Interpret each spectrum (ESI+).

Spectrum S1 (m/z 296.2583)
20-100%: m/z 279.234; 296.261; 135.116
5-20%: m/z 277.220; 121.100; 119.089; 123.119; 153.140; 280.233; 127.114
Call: The ion is C18H34NO2+. Retention time: 5.7 min.

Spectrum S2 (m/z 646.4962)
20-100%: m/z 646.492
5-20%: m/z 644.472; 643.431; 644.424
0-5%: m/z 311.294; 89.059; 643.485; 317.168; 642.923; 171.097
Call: Small ions: 89.059 C4H9O2+. Retention time: 8.3 min.

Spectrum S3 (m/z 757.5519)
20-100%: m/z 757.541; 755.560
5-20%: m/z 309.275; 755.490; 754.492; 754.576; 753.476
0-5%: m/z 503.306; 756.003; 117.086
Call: No confident match or formula. Retention time: 8.8 min.

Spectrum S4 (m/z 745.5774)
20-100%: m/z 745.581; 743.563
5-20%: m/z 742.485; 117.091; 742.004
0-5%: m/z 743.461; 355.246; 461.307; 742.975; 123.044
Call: Small ions: 123.044 C7H7O2+, 117.091 C6H13O2+. Retention time: 9.0 min.

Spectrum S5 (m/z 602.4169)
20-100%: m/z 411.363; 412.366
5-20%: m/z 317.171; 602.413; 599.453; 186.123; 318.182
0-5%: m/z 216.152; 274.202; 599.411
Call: Candidate ion formulas, none certain: C34H56N3O6+ 0.09. Retention time: 9.0 min.

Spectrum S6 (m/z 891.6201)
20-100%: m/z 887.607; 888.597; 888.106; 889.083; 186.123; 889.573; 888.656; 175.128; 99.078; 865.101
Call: Unknown. Retention time: 9.0 min.

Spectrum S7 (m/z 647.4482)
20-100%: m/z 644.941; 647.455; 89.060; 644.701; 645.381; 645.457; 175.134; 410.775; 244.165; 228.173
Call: Small ions: 89.060 C4H9O2+. Retention time: 9.3 min.
